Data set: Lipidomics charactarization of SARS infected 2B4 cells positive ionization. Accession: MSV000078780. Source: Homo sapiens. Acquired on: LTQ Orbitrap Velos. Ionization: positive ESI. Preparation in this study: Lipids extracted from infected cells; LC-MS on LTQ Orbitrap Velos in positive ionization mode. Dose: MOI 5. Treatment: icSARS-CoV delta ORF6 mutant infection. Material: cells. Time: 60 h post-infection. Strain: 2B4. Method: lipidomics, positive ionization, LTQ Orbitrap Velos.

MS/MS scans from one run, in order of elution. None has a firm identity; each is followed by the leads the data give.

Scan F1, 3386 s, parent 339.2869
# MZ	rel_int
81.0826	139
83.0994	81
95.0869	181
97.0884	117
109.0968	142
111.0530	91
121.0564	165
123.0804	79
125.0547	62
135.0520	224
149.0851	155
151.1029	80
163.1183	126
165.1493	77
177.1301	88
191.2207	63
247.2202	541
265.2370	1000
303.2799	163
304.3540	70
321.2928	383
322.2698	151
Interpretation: Ion formula C21H39O3+; adduct and structure open. This scan alone may not settle the call. Much of the strong signal is not assigned to this ion.

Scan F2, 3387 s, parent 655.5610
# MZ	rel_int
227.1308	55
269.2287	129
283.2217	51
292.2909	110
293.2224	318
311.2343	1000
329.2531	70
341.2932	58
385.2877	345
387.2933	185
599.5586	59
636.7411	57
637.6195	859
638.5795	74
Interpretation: Tentative composition C43H75O4+. Much of the strong signal is not assigned to this ion.

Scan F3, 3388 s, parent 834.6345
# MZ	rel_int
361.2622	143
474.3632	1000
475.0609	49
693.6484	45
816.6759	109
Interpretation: Tentative composition C49H89NO7P+. This scan alone may not settle the call.

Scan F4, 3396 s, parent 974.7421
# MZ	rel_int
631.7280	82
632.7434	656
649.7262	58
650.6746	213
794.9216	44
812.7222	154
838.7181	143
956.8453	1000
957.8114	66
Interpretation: Tentative composition C54H104NO13+. This scan alone may not settle the call.

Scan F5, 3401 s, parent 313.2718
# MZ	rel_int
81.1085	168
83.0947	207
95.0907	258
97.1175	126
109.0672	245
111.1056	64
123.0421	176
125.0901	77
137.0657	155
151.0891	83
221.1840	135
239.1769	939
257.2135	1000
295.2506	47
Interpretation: Ion formula C19H37O3+; adduct and structure open. This scan alone may not settle the call. Much of the strong signal is not assigned to this ion.

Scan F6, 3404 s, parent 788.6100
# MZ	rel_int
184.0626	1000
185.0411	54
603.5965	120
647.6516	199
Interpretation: Ion C44H87NO8P+, likely [M+H]+ of C44H86NO8P; structure open. Likely class: Glycerophospholipids. (p = 0.71)

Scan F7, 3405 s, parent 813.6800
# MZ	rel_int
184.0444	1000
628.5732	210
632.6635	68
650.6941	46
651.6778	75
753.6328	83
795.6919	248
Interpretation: Tentative composition C47H94N2O6P+. This scan alone may not settle the call.

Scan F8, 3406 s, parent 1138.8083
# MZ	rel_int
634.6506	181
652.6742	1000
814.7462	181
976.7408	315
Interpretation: Tentative composition C60H116NO18+. This scan alone may not settle the call.

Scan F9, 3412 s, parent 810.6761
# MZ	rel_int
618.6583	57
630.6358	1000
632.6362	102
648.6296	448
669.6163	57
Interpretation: Tentative composition C48H92NO8+. This scan alone may not settle the call.

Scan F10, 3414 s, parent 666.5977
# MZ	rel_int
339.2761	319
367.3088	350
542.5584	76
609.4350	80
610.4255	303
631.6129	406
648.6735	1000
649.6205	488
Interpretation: Tentative composition C41H80NO5+. Much of the strong signal is not assigned to this ion.

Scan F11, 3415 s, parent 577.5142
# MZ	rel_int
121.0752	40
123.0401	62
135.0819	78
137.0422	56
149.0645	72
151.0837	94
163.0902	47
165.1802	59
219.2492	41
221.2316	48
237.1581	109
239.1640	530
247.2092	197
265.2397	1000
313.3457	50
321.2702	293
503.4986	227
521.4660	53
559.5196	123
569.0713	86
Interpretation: Ion formula C37H69O4+; adduct and structure open. This scan alone may not settle the call.

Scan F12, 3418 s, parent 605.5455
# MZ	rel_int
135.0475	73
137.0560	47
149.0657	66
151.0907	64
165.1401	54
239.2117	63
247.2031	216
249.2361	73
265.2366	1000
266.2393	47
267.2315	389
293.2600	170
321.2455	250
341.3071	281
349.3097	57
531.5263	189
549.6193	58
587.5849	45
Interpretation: Ion formula C39H73O4+; adduct and structure open. This scan alone may not settle the call.

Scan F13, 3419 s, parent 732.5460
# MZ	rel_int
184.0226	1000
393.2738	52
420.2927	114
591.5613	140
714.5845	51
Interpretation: Formula candidates: C40H79NO8P+ (score 0.49, explains 88%).

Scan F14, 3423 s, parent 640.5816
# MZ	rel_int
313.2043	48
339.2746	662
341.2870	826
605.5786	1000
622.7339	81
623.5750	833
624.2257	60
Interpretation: Tentative composition C39H78NO5+.

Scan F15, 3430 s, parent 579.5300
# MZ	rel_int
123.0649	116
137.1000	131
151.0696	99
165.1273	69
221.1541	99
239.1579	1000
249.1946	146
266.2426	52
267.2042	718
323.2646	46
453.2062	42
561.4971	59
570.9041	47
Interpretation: Ion formula C37H71O4+; adduct and structure open. This scan alone may not settle the call.

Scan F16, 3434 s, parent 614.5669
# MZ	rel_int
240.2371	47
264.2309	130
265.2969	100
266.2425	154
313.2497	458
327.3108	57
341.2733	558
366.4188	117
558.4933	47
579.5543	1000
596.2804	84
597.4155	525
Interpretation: A weak lead: Cer 37:0;O4, C37H75NO5, [M+H]+. (p = 0.65).
Peak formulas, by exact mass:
- 264.2309: C17H30NO+
- 313.2497: C22H33O+

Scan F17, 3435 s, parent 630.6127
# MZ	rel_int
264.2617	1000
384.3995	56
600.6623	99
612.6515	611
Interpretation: Tentative composition C42H80NO2+. This scan alone may not settle the call. Much of the strong signal is not assigned to this ion.

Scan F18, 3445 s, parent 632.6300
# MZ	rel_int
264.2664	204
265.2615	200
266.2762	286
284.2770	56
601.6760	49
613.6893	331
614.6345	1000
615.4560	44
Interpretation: Tentative composition C42H82NO2+. Much of the strong signal is not assigned to this ion.

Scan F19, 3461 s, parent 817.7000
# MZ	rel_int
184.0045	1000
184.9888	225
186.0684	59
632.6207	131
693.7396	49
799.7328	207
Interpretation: Tentative composition C47H96N2O6P+. The selected precursor is its M+2 isotope peak.

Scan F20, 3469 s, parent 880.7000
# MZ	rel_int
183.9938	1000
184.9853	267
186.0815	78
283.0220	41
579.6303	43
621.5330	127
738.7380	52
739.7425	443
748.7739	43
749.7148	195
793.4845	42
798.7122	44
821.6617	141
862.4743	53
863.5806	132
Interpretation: Tentative composition C52H97NO7P+. The selected precursor is its M+2 isotope peak. (p = 0.52)

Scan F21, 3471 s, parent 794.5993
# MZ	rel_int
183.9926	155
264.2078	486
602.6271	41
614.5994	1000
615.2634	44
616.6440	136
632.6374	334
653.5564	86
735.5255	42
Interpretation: Ion formula C46H85NO7P+; adduct and structure open. This scan alone may not settle the call.

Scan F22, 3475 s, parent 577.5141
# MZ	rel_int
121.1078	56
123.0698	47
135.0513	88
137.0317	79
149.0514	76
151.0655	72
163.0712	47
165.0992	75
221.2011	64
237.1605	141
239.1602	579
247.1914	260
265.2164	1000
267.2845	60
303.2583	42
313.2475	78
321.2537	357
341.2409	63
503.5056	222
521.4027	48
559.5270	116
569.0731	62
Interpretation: Tentative composition C37H69O4+. This scan alone may not settle the call.
